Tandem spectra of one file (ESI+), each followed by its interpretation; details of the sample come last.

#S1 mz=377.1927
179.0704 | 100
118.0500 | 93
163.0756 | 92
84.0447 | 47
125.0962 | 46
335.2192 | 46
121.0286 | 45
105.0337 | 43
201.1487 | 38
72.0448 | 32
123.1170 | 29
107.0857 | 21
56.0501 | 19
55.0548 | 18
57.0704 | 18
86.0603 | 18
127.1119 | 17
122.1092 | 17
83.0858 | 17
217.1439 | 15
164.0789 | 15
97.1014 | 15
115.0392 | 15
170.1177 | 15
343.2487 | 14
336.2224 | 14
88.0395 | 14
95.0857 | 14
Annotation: Low-mass fragments fit 123.1170 C9H15+, 118.0500 C4H8NO3+, 115.0392 C5H7O3+, 107.0857 C8H11+, 97.1014 C7H13+, 95.0857 C7H11+, 88.0395 C3H6NO2+, 86.0603 C4H8NO+, 84.0447 C4H6NO+, 83.0858 C6H11+, 72.0448 C3H6NO+, 57.0704 C4H9+, 56.0501 C3H6N+, 55.0548 C4H7+. Elutes at 3.8 min.

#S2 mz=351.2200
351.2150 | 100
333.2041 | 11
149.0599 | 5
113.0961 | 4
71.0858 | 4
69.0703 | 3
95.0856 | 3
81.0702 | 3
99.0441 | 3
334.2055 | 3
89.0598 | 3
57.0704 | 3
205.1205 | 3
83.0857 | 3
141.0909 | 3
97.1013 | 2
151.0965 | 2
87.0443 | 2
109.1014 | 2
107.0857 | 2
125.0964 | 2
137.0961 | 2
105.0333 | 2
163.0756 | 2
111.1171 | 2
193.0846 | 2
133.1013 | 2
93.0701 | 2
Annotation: Low-mass fragments fit 111.1171 C8H15+, 109.1014 C8H13+, 107.0857 C8H11+, 97.1013 C7H13+, 95.0856 C7H11+, 93.0701 C7H9+, 89.0598 C4H9O2+, 87.0443 C4H7O2+, 83.0857 C6H11+, 81.0702 C6H9+, 71.0858 C5H11+, 69.0703 C5H9+, 57.0704 C4H9+. Elutes at 3.8 min.

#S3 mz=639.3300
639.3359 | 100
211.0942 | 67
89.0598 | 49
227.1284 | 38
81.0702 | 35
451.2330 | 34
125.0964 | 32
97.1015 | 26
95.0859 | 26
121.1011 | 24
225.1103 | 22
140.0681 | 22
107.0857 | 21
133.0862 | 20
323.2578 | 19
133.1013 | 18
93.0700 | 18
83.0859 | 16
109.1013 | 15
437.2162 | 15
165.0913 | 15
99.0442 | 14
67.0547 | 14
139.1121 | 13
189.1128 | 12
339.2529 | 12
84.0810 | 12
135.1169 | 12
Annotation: Low-mass fragments fit 135.1169 C10H15+, 121.1011 C9H13+, 109.1013 C8H13+, 107.0857 C8H11+, 97.1015 C7H13+, 95.0859 C7H11+, 93.0700 C7H9+, 89.0598 C4H9O2+, 84.0810 C5H10N+, 83.0859 C6H11+, 81.0702 C6H9+, 67.0547 C5H7+. Elutes at 3.8 min.

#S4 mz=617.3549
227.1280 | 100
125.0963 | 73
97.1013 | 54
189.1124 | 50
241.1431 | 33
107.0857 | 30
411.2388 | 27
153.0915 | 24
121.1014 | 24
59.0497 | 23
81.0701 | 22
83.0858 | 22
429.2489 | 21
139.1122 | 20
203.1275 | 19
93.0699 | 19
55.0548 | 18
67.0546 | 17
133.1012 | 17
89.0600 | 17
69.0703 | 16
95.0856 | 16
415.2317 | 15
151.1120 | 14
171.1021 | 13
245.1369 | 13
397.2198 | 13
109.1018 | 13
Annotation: Ion formula probably C31H53O12+. Elutes at 3.8 min.
Peaks:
- 429.2489 = C22H37O8+ (C9H16O4 lost)
- 415.2317 = C21H35O8+
- 411.2388 = C22H35O7+
- 241.1431 = C13H21O4+
- 227.1280 = C12H19O4+
- 203.1275 = C10H19O4+
- 189.1124 = C9H17O4+
- 171.1021 = C9H15O3+
- 153.0915 = C9H13O2+
- 151.1120 = C10H15O+
- 139.1122 = C9H15O+
- 125.0963 = C8H13O+
- 121.1014 = C9H13+
- 109.1018 = C8H13+
- 107.0857 = C8H11+
- 97.1013 = C7H13+
- 95.0856 = C7H11+
- 93.0699 = C7H9+
- 89.0600 = C4H9O2+
- 83.0858 = C6H11+
- 81.0701 = C6H9+
- 69.0703 = C5H9+
- 67.0546 = C5H7+
- 59.0497 = C3H7O+
- 55.0548 = C4H7+

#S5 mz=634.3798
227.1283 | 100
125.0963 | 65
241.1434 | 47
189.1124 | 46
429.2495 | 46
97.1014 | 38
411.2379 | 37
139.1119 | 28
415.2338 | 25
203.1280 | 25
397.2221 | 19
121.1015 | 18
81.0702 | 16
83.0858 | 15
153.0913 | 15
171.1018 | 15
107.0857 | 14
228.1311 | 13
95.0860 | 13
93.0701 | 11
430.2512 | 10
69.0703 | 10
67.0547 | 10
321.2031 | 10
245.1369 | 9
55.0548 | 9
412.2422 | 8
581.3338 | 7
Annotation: Ion formula probably C31H56NO12+. Elutes at 3.8 min.
Peaks:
- 581.3338 = C31H49O10+ (2 H2O + NH3 lost)
- 429.2495 = C22H37O8+
- 415.2338 = C21H35O8+
- 411.2379 = C22H35O7+
- 397.2221 = C21H33O7+
- 241.1434 = C13H21O4+
- 227.1283 = C12H19O4+
- 203.1280 = C10H19O4+
- 189.1124 = C9H17O4+
- 171.1018 = C9H15O3+
- 153.0913 = C9H13O2+
- 139.1119 = C9H15O+
- 125.0963 = C8H13O+
- 121.1015 = C9H13+
- 107.0857 = C8H11+
- 97.1014 = C7H13+
- 95.0860 = C7H11+
- 93.0701 = C7H9+
- 83.0858 = C6H11+
- 81.0702 = C6H9+
- 69.0703 = C5H9+
- 67.0547 = C5H7+
- 55.0548 = C4H7+

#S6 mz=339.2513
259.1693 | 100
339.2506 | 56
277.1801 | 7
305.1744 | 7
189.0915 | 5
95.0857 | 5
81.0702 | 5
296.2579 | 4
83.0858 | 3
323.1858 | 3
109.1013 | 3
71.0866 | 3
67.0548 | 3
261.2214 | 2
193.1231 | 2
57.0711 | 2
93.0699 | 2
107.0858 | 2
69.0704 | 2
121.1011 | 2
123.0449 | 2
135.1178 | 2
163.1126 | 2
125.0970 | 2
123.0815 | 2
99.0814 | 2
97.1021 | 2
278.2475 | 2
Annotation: Tentative formulas, best first: C20H35O4+ (score 0.81, explains 81%). The first would be C20H34O4 as [M+H]+. Assuming C20H35O4+: main product ions: 277.1801 C17H25O3+, 259.1693 C17H23O2+, 95.0857 C7H11+, 81.0702 C6H9+. Elutes at 3.8 min.

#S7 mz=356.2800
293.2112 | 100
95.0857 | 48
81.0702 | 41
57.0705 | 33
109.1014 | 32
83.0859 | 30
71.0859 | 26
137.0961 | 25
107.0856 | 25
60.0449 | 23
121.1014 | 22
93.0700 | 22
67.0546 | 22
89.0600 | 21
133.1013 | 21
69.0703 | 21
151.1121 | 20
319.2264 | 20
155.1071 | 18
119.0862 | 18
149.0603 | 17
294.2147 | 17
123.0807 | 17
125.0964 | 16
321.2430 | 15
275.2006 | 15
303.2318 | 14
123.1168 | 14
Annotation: Ion formula probably C20H38NO4+. Confidence 0.80. Elutes at 3.8 min.
Peaks:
- 321.2430 = C20H33O3+ (H2O + NH3 lost)
- 303.2318 = C20H31O2+ (2 H2O + NH3 lost)
- 293.2112 = C18H29O3+ (C2H9NO lost)
- 275.2006 = C18H27O2+ (C2H11NO2 lost)
- 155.1071 = C9H15O2+
- 151.1121 = C10H15O+
- 149.0603 = C9H9O2+
- 137.0961 = C9H13O+
- 125.0964 = C8H13O+
- 123.1168 = C9H15+
- 123.0807 = C8H11O+
- 121.1014 = C9H13+
- 119.0862 = C9H11+
- 109.1014 = C8H13+
- 107.0856 = C8H11+
- 95.0857 = C7H11+
- 93.0700 = C7H9+
- 83.0859 = C6H11+
- 81.0702 = C6H9+
- 71.0859 = C5H11+
- 69.0703 = C5H9+
- 67.0546 = C5H7+
- 57.0705 = C4H9+

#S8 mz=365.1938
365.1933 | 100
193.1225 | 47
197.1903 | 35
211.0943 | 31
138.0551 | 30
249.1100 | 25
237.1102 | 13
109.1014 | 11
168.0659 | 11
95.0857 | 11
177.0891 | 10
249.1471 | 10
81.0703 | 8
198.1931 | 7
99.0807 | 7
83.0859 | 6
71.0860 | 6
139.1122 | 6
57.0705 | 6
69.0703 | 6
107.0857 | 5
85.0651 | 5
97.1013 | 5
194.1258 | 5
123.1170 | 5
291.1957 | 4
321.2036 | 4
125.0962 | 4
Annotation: Ion C18H30NaO6+, likely [M+Na]+ of C18H30O6; structure open. A better scan would help confirm this. Confidence 0.83. Elutes at 3.8 min.
Peaks:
- 365.1933 = C18H30NaO6+ precursor
- 321.2036 = C17H30NaO4+ (CO2 lost)
- 291.1957 = C18H27O3+ (H3NaO3 lost)
- 249.1471 = C13H22NaO3+ (C5H8O3 lost)
- 249.1100 = C12H18NaO4+ (C6H12O2 lost)
- 237.1102 = C11H18NaO4+ (C7H12O2 lost)
- 211.0943 = C9H16NaO4+ (C9H14O2 lost)
- 197.1903 = C13H25O+ (C5H5NaO5 lost)
- 193.1225 = C12H17O2+ (C6H13NaO4 lost)
- 177.0891 = C9H14NaO2+ (C9H16O4 lost)
- 139.1122 = C9H15O+
- 125.0962 = C8H13O+
- 123.1170 = C9H15+
- 109.1014 = C8H13+
- 107.0857 = C8H11+
- 99.0807 = C6H11O+
- 97.1013 = C7H13+
- 95.0857 = C7H11+
- 85.0651 = C5H9O+
- 83.0859 = C6H11+
- 81.0703 = C6H9+
- 71.0860 = C5H11+
- 69.0703 = C5H9+
- 57.0705 = C4H9+

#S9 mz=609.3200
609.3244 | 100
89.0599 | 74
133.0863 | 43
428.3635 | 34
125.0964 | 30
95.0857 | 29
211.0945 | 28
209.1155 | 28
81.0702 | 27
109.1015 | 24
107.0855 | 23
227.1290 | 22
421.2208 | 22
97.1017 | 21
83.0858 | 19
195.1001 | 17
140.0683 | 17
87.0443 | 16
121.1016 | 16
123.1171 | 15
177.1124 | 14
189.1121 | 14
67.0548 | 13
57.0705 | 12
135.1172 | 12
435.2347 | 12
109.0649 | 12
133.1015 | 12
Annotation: Ion formula probably C30H50NaO11+. Another ion of the same compound would help confirm this. Confidence 0.70. Elutes at 3.8 min.
Peaks:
- 609.3244 = C30H50NaO11+ precursor
- 435.2347 = C22H36NaO7+ (C8H14O4 lost)
- 227.1290 = C12H19O4+
- 211.0945 = C9H16NaO4+
- 209.1155 = C10H18NaO3+
- 195.1001 = C9H16NaO3+
- 189.1121 = C9H17O4+
- 177.1124 = C8H17O4+
- 135.1172 = C10H15+
- 125.0964 = C8H13O+
- 123.1171 = C9H15+
- 121.1016 = C9H13+
- 109.1015 = C8H13+
- 109.0649 = C7H9O+
- 107.0855 = C8H11+
- 97.1017 = C7H13+
- 95.0857 = C7H11+
- 89.0599 = C4H9O2+
- 87.0443 = C4H7O2+
- 83.0858 = C6H11+
- 81.0702 = C6H9+
- 67.0548 = C5H7+
- 57.0705 = C4H9+

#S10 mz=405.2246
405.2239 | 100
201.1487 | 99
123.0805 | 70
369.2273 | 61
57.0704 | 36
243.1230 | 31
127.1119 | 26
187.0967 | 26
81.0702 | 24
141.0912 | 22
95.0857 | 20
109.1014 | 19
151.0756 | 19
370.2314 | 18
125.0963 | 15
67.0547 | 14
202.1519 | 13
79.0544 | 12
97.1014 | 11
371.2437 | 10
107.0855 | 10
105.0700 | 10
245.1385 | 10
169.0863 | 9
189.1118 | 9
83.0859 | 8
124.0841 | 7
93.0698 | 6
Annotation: Ion formula probably C21H34NaO6+. Another ion of the same compound would help confirm this. Confidence 0.67. Elutes at 3.8 min.
Peaks:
- 405.2239 = C21H34NaO6+ precursor
- 245.1385 = C12H21O5+ (C9H13NaO lost)
- 243.1230 = C12H19O5+ (C9H15NaO lost)
- 201.1487 = C11H21O3+
- 189.1118 = C9H17O4+
- 187.0967 = C9H15O4+
- 169.0863 = C9H13O3+
- 151.0756 = C9H11O2+
- 141.0912 = C8H13O2+
- 127.1119 = C8H15O+
- 125.0963 = C8H13O+
- 123.0805 = C8H11O+
- 109.1014 = C8H13+
- 107.0855 = C8H11+
- 105.0700 = C8H9+
- 97.1014 = C7H13+
- 95.0857 = C7H11+
- 93.0698 = C7H9+
- 83.0859 = C6H11+
- 81.0702 = C6H9+
- 79.0544 = C6H7+
- 67.0547 = C5H7+
- 57.0704 = C4H9+

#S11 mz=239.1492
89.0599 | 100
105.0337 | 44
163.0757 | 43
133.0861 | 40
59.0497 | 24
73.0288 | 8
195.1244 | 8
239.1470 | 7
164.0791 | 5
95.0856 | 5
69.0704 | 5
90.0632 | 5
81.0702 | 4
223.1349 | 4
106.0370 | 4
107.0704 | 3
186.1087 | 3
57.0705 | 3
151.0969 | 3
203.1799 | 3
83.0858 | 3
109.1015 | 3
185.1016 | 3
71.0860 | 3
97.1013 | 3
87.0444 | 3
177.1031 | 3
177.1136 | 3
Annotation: Likely pentaethylene glycol, OCCOCCOCCOCCOCCO or a close isomer (C10H22O6, [M+H]+). Confidence 0.72. Elutes at 3.8 min.
Peaks:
- 239.1470 = C10H23O6+ precursor
- 105.0337 = C7H5O+ (C3H18O5 lost)
- 95.0856 = C7H11+ (C3H12O6 lost)
- 89.0599 = C4H9O2+ (C6H14O4 lost)
- 73.0288 = C3H5O2+ (C7H18O4 lost)
- 69.0704 = C5H9+ (C5H14O6 lost)
- 59.0497 = C3H7O+ (C7H16O5 lost)
Structure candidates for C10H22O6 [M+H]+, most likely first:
- pentaethylene glycol, OCCOCCOCCOCCOCCO (45%)
- other (55%)

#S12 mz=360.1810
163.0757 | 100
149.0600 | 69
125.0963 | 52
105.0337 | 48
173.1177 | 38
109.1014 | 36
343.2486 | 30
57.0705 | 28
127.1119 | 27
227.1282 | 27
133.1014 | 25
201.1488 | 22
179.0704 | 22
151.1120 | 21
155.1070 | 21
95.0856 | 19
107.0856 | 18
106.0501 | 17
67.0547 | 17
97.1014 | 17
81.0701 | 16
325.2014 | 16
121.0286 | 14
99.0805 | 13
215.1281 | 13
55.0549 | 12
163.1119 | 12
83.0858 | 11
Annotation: Ion formula probably C20H26NO5+. Confidence 0.55. Elutes at 3.8 min.
Peaks:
- 227.1282 = C12H19O4+ (C8H7NO lost)
- 215.1281 = C11H19O4+ (C9H7NO lost)
- 201.1488 = C11H21O3+ (C9H5NO2 lost)
- 179.0704 = C10H11O3+ (C10H15NO2 lost)
- 173.1177 = C9H17O3+ (C11H9NO2 lost)
- 163.1119 = C11H15O+ (C9H11NO4 lost)
- 163.0757 = C10H11O2+ (C10H15NO3 lost)
- 155.1070 = C9H15O2+
- 151.1120 = C10H15O+
- 149.0600 = C9H9O2+
- 127.1119 = C8H15O+
- 125.0963 = C8H13O+
- 121.0286 = C7H5O2+
- 109.1014 = C8H13+
- 107.0856 = C8H11+
- 106.0501 = C3H8NO3+
- 105.0337 = C7H5O+
- 99.0805 = C6H11O+
- 97.1014 = C7H13+
- 95.0856 = C7H11+
- 83.0858 = C6H11+
- 81.0701 = C6H9+
- 67.0547 = C5H7+
- 57.0705 = C4H9+
- 55.0549 = C4H7+
Structure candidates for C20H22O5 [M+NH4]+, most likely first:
- Di(propylene glycol) dibenzoate, CC(COCC(C)OC(=O)c1ccccc1)OC(=O)c1ccccc1 (14%)
- other (86%)

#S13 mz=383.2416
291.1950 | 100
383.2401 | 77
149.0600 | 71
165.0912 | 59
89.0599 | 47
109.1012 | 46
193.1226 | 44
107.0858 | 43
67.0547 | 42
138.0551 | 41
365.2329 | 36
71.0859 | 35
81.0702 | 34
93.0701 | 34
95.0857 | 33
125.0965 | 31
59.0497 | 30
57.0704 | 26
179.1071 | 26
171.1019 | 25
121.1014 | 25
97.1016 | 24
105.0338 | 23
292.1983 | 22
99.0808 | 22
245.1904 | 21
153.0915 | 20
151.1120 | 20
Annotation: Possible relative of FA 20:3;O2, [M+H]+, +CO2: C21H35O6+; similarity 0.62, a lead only. Tentative formulas, best first: C21H35O6+ (score 0.86, explains 95%). Assuming C21H35O6+: peaks explained: 365.2329 C21H33O5+, 291.1950 C18H27O3+, 245.1904 C17H25O+, 193.1226 C12H17O2+, 179.1071 C11H15O2+, 171.1019 C9H15O3+, 165.0912 C10H13O2+, 153.0915 C9H13O2+, 151.1120 C10H15O+, 149.0600 C9H9O2+, 125.0965 C8H13O+, 121.1014 C9H13+, 109.1012 C8H13+, 107.0858 C8H11+, 105.0338 C7H5O+, 99.0808 C6H11O+, 97.1016 C7H13+, 95.0857 C7H11+, 93.0701 C7H9+, 81.0702 C6H9+, 71.0859 C5H11+, 67.0547 C5H7+, 59.0497 C3H7O+, 57.0704 C4H9+. Mass differences fit H2O to 365.2329. Elutes at 3.8 min.

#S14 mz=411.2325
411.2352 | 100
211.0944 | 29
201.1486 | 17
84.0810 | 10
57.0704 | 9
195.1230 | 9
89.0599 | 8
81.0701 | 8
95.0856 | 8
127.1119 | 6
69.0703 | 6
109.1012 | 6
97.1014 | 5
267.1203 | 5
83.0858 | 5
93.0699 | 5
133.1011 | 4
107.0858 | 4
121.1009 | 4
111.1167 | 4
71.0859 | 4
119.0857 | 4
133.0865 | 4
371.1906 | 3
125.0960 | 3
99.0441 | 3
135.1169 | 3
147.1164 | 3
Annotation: Low-mass fragments fit 147.1164 C11H15+, 135.1169 C10H15+, 121.1009 C9H13+, 119.0857 C9H11+, 111.1167 C8H15+, 109.1012 C8H13+, 107.0858 C8H11+, 97.1014 C7H13+, 95.0856 C7H11+, 93.0699 C7H9+, 89.0599 C4H9O2+, 84.0810 C5H10N+, 83.0858 C6H11+, 81.0701 C6H9+, 71.0859 C5H11+, 69.0703 C5H9+, 57.0704 C4H9+. Elutes at 3.8 min.

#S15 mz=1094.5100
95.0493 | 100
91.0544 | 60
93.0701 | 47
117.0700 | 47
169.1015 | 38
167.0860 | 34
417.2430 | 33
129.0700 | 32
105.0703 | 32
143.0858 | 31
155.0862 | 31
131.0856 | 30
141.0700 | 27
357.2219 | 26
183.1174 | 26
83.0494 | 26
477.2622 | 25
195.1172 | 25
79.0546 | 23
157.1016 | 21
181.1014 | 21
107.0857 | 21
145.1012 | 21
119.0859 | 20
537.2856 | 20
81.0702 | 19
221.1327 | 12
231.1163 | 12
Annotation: Low-mass fragments fit 169.1015 C13H13+, 157.1016 C12H13+, 155.0862 C12H11+, 145.1012 C11H13+, 143.0858 C11H11+, 141.0700 C11H9+, 131.0856 C10H11+, 129.0700 C10H9+, 119.0859 C9H11+, 117.0700 C9H9+, 107.0857 C8H11+, 105.0703 C8H9+, 93.0701 C7H9+, 91.0544 C7H7+, 81.0702 C6H9+, 79.0546 C6H7+. Elutes at 3.8 min.

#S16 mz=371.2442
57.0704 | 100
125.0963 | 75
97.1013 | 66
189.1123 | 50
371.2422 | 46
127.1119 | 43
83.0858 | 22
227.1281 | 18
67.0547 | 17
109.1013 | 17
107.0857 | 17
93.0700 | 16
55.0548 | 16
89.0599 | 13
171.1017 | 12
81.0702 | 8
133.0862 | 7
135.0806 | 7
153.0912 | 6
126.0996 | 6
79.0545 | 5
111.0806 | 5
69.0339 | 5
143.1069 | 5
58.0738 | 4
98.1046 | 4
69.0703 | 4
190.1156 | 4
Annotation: Ion formula probably C20H35O6+. Confidence 0.88. Elutes at 3.9 min.
Peaks:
- 371.2422 = C20H35O6+ precursor
- 227.1281 = C12H19O4+ (C8H16O2 lost)
- 189.1123 = C9H17O4+ (C11H18O2 lost)
- 171.1017 = C9H15O3+
- 153.0912 = C9H13O2+
- 143.1069 = C8H15O2+
- 135.0806 = C9H11O+
- 127.1119 = C8H15O+
- 125.0963 = C8H13O+
- 111.0806 = C7H11O+
- 109.1013 = C8H13+
- 107.0857 = C8H11+
- 97.1013 = C7H13+
- 93.0700 = C7H9+
- 89.0599 = C4H9O2+
- 83.0858 = C6H11+
- 81.0702 = C6H9+
- 79.0545 = C6H7+
- 69.0703 = C5H9+
- 69.0339 = C4H5O+
- 67.0547 = C5H7+
- 57.0704 = C4H9+
- 55.0548 = C4H7+

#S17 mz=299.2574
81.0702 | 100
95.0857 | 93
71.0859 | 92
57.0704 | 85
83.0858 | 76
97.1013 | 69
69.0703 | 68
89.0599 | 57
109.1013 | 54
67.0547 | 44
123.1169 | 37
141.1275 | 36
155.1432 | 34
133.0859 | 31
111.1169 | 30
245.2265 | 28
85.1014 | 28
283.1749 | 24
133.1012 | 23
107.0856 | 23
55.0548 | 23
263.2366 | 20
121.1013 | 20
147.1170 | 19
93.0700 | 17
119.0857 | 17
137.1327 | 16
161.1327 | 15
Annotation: Ion C18H35O3+, likely [M+H]+ of C18H34O3; structure open. Likely class: Fatty Acyls. Confidence 0.84. Elutes at 3.9 min.
Peaks:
- 263.2366 = C18H31O+ (2 H2O lost)
- 245.2265 = C18H29+ (3 H2O lost)
- 161.1327 = C12H17+ (C6H18O3 lost)
- 155.1432 = C10H19O+ (C8H16O2 lost)
- 147.1170 = C11H15+ (C7H20O3 lost)
- 141.1275 = C9H17O+ (C9H18O2 lost)
- 137.1327 = C10H17+ (C8H18O3 lost)
- 123.1169 = C9H15+ (C9H20O3 lost)
- 121.1013 = C9H13+ (C9H22O3 lost)
- 119.0857 = C9H11+ (C9H24O3 lost)
- 111.1169 = C8H15+ (C10H20O3 lost)
- 109.1013 = C8H13+ (C10H22O3 lost)
- 107.0856 = C8H11+ (C10H24O3 lost)
- 97.1013 = C7H13+
- 95.0857 = C7H11+
- 93.0700 = C7H9+
- 85.1014 = C6H13+
- 83.0858 = C6H11+
- 81.0702 = C6H9+
- 71.0859 = C5H11+
- 69.0703 = C5H9+
- 67.0547 = C5H7+
- 57.0704 = C4H9+
- 55.0548 = C4H7+
Structure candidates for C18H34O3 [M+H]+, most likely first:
- 9-Oxooctadecanoic acid, CCCCCCCCCC(=O)CCCCCCCC(=O)O (46%)
- 10-Oxooctadecanoic acid, CCCCCCCCC(=O)CCCCCCCCC(=O)O (5%)
- FA 18:1+1O, CCCCCCCCC1OC1CCCCCCCC(=O)O (4%)
- other (45%)

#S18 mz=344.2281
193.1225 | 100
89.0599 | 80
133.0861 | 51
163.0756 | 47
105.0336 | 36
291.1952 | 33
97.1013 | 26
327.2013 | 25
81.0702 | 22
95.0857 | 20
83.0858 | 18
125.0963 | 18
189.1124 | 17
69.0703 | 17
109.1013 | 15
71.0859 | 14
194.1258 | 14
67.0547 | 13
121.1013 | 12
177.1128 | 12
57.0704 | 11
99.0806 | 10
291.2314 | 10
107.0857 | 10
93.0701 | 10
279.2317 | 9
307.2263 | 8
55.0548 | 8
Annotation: Ion formula C14H34NO8+; adduct and structure open. Likely class: Organooxygen compounds. A better scan would help confirm this. Confidence 0.97. Elutes at 3.9 min.
Peaks:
- 327.2013 = C14H31O8+ (NH3 lost)
- 189.1124 = C9H17O4+ (C5H17NO4 lost)
- 177.1128 = C8H17O4+ (C6H17NO4 lost)
- 163.0756 = C10H11O2+ (C4H23NO6 lost)
- 125.0963 = C8H13O+
- 121.1013 = C9H13+
- 109.1013 = C8H13+
- 107.0857 = C8H11+
- 105.0336 = C7H5O+
- 99.0806 = C6H11O+
- 97.1013 = C7H13+
- 95.0857 = C7H11+
- 93.0701 = C7H9+
- 89.0599 = C4H9O2+
- 83.0858 = C6H11+
- 81.0702 = C6H9+
- 71.0859 = C5H11+
- 69.0703 = C5H9+
- 67.0547 = C5H7+
- 57.0704 = C4H9+
- 55.0548 = C4H7+

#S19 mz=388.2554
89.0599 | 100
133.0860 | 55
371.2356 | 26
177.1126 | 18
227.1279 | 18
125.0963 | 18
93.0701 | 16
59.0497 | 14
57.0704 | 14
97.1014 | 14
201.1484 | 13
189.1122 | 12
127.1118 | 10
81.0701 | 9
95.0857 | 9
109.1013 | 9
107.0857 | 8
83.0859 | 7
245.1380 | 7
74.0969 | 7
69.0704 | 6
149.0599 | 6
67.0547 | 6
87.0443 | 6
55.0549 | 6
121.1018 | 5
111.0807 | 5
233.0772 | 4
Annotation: [M+NH4]+ of C16H34O9, probably Octaethylene glycol, OCCOCCOCCOCCOCCOCCOCCOCCO. A better scan would help confirm this. Confidence 0.72. Elutes at 3.9 min.
Peaks:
- 201.1484 = C11H21O3+ (C5H17NO6 lost)
- 189.1122 = C9H17O4+ (C7H21NO5 lost)
- 177.1126 = C8H17O4+ from *CCOCCOCCOCCO
- 149.0599 = C9H9O2+
- 127.1118 = C8H15O+
- 125.0963 = C8H13O+
- 121.1018 = C9H13+
- 111.0807 = C7H11O+
- 109.1013 = C8H13+
- 107.0857 = C8H11+
- 97.1014 = C7H13+
- 95.0857 = C7H11+
- 93.0701 = C7H9+
- 89.0599 = C4H9O2+ from *CCOCCO
- 87.0443 = C4H7O2+
- 83.0859 = C6H11+
- 81.0701 = C6H9+
- 69.0704 = C5H9+
- 67.0547 = C5H7+
- 59.0497 = C3H7O+
- 57.0704 = C4H9+
- 55.0549 = C4H7+
Structure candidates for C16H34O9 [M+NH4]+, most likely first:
- Octaethylene glycol, OCCOCCOCCOCCOCCOCCOCCOCCO (72%)
- other (28%)

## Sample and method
Sample origin: Homo sapiens
Instrument: Q Exactive
Study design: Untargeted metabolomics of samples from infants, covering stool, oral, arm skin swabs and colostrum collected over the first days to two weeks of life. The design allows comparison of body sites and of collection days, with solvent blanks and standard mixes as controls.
Time: day 4
Method: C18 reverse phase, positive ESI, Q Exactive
Material: feces
Extract: ethanol-water (9:1)
Accession: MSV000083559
